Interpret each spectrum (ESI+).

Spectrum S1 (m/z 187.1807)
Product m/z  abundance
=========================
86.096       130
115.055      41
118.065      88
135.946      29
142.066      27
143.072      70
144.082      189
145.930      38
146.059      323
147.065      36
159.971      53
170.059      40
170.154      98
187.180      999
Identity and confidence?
Likely formula C10H22N2O ([M+H]+, ion C10H23N2O+). Retention 135 s.

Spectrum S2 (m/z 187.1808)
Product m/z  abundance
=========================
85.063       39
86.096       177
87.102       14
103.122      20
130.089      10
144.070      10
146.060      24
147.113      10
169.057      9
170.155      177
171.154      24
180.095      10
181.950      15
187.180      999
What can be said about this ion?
The ion is C10H23N2O+. A better scan would help confirm this. Retention 138 s.

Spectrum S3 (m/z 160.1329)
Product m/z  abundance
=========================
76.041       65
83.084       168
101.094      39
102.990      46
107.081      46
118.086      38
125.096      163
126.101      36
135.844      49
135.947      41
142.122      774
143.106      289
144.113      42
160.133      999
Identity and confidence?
The ion is C8H18NO2+. A better scan would help confirm this. Retention 138 s.
Annotated peaks: 83.084 C6H11+ (C2H7NO2 lost) | 118.086 C5H12NO2+ (C3H6 lost) | 125.096 C8H13O+ (H2O + NH3 lost) | 142.122 C8H16NO+ (H2O lost) | 143.106 C8H15O2+ (NH3 lost) | 160.133 C8H18NO2+ precursor

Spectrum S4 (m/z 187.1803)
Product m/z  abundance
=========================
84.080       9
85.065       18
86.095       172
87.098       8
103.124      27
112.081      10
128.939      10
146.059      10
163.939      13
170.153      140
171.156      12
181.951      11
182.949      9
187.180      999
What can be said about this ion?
The ion is C10H23N2O+. Class: Carboximidic acids and derivatives. A better scan would help confirm this. Retention 139 s.
Annotated peaks: 84.080 C5H10N+ (C5H13NO lost) | 85.065 C5H9O+ (C5H14N2 lost) | 86.095 C5H12N+ (C5H11NO lost) | 170.153 C10H20NO+ (NH3 lost) | 187.180 C10H23N2O+ precursor

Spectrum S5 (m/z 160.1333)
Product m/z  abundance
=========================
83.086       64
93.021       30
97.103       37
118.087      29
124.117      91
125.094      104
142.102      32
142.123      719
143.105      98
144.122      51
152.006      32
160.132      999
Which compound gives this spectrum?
The ion is C8H18NO2+. A better scan would help confirm this. Retention 140 s.

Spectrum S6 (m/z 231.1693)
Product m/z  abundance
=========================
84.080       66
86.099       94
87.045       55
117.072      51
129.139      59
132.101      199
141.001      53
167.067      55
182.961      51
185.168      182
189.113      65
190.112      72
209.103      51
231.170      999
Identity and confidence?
Best ion formula, uncertain: C11H23N2O3+. A better scan would help confirm this. Retention 143 s.

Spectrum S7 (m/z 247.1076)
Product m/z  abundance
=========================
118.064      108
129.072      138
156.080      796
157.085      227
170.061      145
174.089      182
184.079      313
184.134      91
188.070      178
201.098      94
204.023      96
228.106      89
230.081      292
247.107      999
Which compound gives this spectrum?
The ion is C13H15N2O3+. Retention 144 s.

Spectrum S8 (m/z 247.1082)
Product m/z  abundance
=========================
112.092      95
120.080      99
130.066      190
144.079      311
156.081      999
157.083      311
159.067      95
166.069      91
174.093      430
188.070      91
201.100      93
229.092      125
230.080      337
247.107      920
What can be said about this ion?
Best ion formula, uncertain: C13H15N2O3+. A better scan would help confirm this. Retention 146 s.
Annotated peaks: 120.080 C8H10N+ (C5H5NO3 lost) | 144.079 C10H10N+ (C3H5NO3 lost) | 156.081 C11H10N+ (C2H5NO3 lost) | 188.070 C11H10NO2+ (C2H5NO lost) | 230.080 C13H12NO3+ (NH3 lost) | 247.107 C13H15N2O3+ precursor

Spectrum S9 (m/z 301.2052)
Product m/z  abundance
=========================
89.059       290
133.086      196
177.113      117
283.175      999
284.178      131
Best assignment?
Low-mass fragments fit 89.059 C4H9O2+. Often a marker: 89.059 (polyethylene glycol unit); isomers are possible. No confident formula. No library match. Retention 146 s.

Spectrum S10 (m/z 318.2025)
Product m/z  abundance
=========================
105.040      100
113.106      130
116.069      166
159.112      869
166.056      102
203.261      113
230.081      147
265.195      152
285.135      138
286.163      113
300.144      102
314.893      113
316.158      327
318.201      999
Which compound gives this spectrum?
Best ion formula, uncertain: C14H28N3O5+. A better scan would help confirm this. Retention 146 s.

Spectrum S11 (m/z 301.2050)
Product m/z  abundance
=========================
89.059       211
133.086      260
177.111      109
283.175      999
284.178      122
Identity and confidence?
Low-mass fragments fit 89.059 C4H9O2+. Often a marker: 89.059 (polyethylene glycol unit); isomers are possible. No confident formula. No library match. Retention 148 s.

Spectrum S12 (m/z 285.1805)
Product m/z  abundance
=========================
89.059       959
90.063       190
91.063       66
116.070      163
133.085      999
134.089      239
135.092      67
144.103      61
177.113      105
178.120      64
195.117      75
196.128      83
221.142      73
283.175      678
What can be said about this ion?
Low-mass fragments fit 116.070 C5H10NO2+, 89.059 C4H9O2+. Often a marker: 89.059 (polyethylene glycol unit); isomers are possible. No confident formula. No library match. Retention 148 s.

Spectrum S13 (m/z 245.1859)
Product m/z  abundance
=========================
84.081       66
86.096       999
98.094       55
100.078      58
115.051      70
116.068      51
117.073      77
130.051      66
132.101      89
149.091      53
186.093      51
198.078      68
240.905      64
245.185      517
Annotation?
[M+H]+ of C12H24N2O3; a weak lead is Leucylleucine, CC(C)CC(N)C(=O)NC(CC(C)C)C(=O)O or something close to it. Class: Carboxylic acids and derivatives. Retention 150 s.
Annotated peaks: 84.081 C5H10N+ (C7H15NO3 lost) | 86.096 C5H12N+ (C7H13NO3 lost) | 115.051 C4H7N2O2+ (C8H18O lost) | 132.101 C6H14NO2+ (C6H11NO lost) | 149.091 C5H13N2O3+ (C7H12 lost) | 245.185 C12H25N2O3+ precursor
Candidates for C12H24N2O3 [M+H]+, with the chance of each: Leucylleucine, CC(C)CC(N)C(=O)NC(CC(C)C)C(=O)O (0.10) | H-Leu-Ile-OH, CCC(C)C(NC(=O)C(N)CC(C)C)C(=O)O (0.06) | something else (0.84)

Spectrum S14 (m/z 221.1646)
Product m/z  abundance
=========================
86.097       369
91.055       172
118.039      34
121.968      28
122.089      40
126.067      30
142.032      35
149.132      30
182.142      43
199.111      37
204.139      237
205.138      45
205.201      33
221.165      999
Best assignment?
Likely formula C13H20N2O ([M+H]+, ion C13H21N2O+). A better scan would help confirm this. Retention 151 s.
Annotated peaks: 86.097 C5H12N+ (C8H9NO lost) | 91.055 C7H7+ (C6H14N2O lost) | 149.132 C11H17+ (C2H4N2O lost) | 204.139 C13H18NO+ (NH3 lost) | 221.165 C13H21N2O+ precursor
Candidates for C13H20N2O [M+H]+, with the chance of each: N-(5-aminopentyl)-2-phenylacetamide, NCCCCCNC(=O)Cc1ccccc1 (in silico) (0.21) | something else (0.79)

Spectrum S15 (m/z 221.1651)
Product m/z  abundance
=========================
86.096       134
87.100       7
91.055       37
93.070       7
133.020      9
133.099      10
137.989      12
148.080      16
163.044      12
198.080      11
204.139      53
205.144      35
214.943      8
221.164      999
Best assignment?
Likely formula C13H20N2O ([M+H]+, ion C13H21N2O+). Class: Benzene and substituted derivatives. A better scan would help confirm this. Retention 151 s.
Annotated peaks: 86.096 C5H12N+ (C8H9NO lost) | 91.055 C7H7+ (C6H14N2O lost) | 93.070 C7H9+ (C6H12N2O lost) | 221.164 C13H21N2O+ precursor
Candidates for C13H20N2O [M+H]+, with the chance of each: N-(5-aminopentyl)-2-phenylacetamide, NCCCCCNC(=O)Cc1ccccc1 (in silico) (0.20) | something else (0.80)

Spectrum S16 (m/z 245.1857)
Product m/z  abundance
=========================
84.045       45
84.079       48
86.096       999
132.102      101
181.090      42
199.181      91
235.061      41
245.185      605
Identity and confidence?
Likely formula C12H24N2O3 ([M+H]+, ion C12H25N2O3+). Class: Carboxylic acids and derivatives. A better scan would help confirm this. Retention 151 s.
Annotated peaks: 84.045 C4H6NO+ (C8H19NO2 lost) | 86.096 C5H12N+ (C7H13NO3 lost) | 132.102 C6H14NO2+ (C6H11NO lost) | 245.185 C12H25N2O3+ precursor
Candidates for C12H24N2O3 [M+H]+, with the chance of each: Leucylleucine, CC(C)CC(N)C(=O)NC(CC(C)C)C(=O)O (0.09) | H-Leu-Ile-OH, CCC(C)C(NC(=O)C(N)CC(C)C)C(=O)O (0.08) | 2-(2-aminohexanoylamino)-4-methylpentanoic acid, CCCCC(N)C(=O)NC(CC(C)C)C(=O)O (0.06) | H-Ile-Leu-OH, CCC(C)C(N)C(=O)NC(CC(C)C)C(=O)O (0.04) | something else (0.73)

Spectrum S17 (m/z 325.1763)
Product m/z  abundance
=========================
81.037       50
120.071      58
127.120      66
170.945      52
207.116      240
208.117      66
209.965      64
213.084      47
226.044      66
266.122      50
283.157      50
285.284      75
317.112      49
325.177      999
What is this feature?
Best ion formula, uncertain: C16H25N2O5+. A better scan would help confirm this. Retention 152 s.

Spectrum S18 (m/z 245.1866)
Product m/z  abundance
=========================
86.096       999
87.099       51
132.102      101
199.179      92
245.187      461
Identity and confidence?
Likely formula C12H24N2O3 ([M+H]+, ion C12H25N2O3+). A better scan would help confirm this. Retention 152 s.
Annotated peaks: 86.096 C5H12N+ (C7H13NO3 lost) | 132.102 C6H14NO2+ (C6H11NO lost) | 245.187 C12H25N2O3+ precursor
Candidates for C12H24N2O3 [M+H]+, with the chance of each: Leucylleucine, CC(C)CC(N)C(=O)NC(CC(C)C)C(=O)O (0.23) | H-Leu-Ile-OH, CCC(C)C(NC(=O)C(N)CC(C)C)C(=O)O (0.06) | H-Ile-Leu-OH, CCC(C)C(N)C(=O)NC(CC(C)C)C(=O)O (0.03) | something else (0.68)

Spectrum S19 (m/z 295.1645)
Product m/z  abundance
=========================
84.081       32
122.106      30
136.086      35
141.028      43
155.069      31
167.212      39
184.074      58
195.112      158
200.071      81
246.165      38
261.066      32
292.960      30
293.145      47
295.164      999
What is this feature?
Low-mass fragments fit 136.086 C7H10N3+, 84.081 C5H10N+. Often a marker: 84.081 (lysine or pipecolate immonium); isomers are possible. No confident formula. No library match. Retention 152 s.

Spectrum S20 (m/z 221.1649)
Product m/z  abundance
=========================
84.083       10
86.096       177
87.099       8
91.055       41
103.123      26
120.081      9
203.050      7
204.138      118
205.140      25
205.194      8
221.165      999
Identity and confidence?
Likely formula C13H20N2O ([M+H]+, ion C13H21N2O+). Class: Benzene and substituted derivatives. A better scan would help confirm this. Retention 153 s.
Annotated peaks: 86.096 C5H12N+ (C8H9NO lost) | 91.055 C7H7+ (C6H14N2O lost) | 103.123 C5H15N2+ (C8H6O lost) | 120.081 C8H10N+ (C5H11NO lost) | 204.138 C13H18NO+ (NH3 lost) | 221.165 C13H21N2O+ precursor
Candidates for C13H20N2O [M+H]+, with the chance of each: N-(5-aminopentyl)-2-phenylacetamide, NCCCCCNC(=O)Cc1ccccc1 (in silico) (0.20) | something else (0.80)

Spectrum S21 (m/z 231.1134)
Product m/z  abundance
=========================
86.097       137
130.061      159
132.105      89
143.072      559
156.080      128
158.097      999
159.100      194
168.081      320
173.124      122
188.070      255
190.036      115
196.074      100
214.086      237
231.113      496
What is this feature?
[M+H]+ of C13H14N2O2, probably Tetrahydroharman-3-carboxylic acid, CC1NC(C(=O)O)Cc2c1[nH]c1ccccc21. Class: Harmala alkaloids. Retention 153 s.
Annotated peaks: 143.072 C10H9N+• | 156.080 C11H10N+ (C2H5NO2 lost) | 158.097 C11H12N+ (C2H3NO2 lost) | 168.081 C12H10N+ (CH5NO2 lost) | 188.070 C11H10NO2+ (C2H5N lost) | 196.074 C13H10NO+ (H2O + NH3 lost) | 214.086 C13H12NO2+ (NH3 lost) | 231.113 C13H15N2O2+ precursor
Candidates for C13H14N2O2 [M+H]+, with the chance of each: Tetrahydroharman-3-carboxylic acid, CC1NC(C(=O)O)Cc2c1[nH]c1ccccc21 (0.81) | something else (0.19)

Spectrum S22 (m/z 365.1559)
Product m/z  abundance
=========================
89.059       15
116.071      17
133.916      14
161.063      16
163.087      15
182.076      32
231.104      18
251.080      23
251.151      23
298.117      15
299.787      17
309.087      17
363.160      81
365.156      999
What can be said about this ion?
Low-mass fragments fit 89.059 C4H9O2+. Often a marker: 89.059 (polyethylene glycol unit); isomers are possible. No confident formula. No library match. Retention 156 s.

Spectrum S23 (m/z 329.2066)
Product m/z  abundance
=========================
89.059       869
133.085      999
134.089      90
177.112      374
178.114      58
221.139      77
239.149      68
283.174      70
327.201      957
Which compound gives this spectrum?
Low-mass fragments fit 133.085 C6H13O3+, 89.059 C4H9O2+. Often a marker: 133.085 (polyethylene glycol unit), 89.059 (polyethylene glycol unit); isomers are possible. No confident formula. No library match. Retention 156 s.

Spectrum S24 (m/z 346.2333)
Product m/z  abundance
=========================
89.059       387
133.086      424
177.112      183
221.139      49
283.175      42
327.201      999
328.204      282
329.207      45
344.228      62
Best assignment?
Low-mass fragments fit 133.086 C6H13O3+, 89.059 C4H9O2+. Often a marker: 133.086 (polyethylene glycol unit), 89.059 (polyethylene glycol unit); isomers are possible. No confident formula. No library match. Retention 156 s.

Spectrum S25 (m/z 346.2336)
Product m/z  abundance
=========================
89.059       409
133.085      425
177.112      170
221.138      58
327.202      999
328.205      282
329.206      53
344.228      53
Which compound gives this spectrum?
Low-mass fragments fit 133.085 C6H13O3+, 89.059 C4H9O2+. Often a marker: 133.085 (polyethylene glycol unit), 89.059 (polyethylene glycol unit); isomers are possible. No confident formula. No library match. Retention 157 s.

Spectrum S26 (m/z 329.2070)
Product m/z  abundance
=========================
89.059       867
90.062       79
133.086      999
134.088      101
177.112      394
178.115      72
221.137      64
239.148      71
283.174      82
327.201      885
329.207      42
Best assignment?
Low-mass fragments fit 133.086 C6H13O3+, 89.059 C4H9O2+. Often a marker: 133.086 (polyethylene glycol unit), 89.059 (polyethylene glycol unit); isomers are possible. No confident formula. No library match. Retention 157 s.

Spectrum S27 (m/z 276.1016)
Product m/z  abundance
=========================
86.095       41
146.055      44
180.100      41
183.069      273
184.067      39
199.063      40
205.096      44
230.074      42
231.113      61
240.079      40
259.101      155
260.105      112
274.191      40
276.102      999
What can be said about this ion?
Precursor loses 2 H2O to 240.079. No confident formula. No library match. Retention 157 s.

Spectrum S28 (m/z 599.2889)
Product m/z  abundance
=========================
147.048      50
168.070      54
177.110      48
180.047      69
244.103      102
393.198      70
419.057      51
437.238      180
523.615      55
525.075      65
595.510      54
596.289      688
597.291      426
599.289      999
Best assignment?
Best ion formula, uncertain: C24H48NaO15+. Another ion of the same compound would help confirm this. Retention 161 s.

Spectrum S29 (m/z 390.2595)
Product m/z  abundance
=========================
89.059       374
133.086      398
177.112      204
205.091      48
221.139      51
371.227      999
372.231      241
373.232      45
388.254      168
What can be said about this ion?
Low-mass fragments fit 133.086 C6H13O3+, 89.059 C4H9O2+. Often a marker: 133.086 (polyethylene glycol unit), 89.059 (polyethylene glycol unit); isomers are possible. No confident formula. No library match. Retention 163 s.

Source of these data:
Source: Homo sapiens
Instrument: maXis
Study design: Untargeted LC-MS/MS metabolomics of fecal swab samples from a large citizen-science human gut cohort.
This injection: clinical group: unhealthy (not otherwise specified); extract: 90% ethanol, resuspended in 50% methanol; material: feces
Study: AmericanGut3K dataset
MassIVE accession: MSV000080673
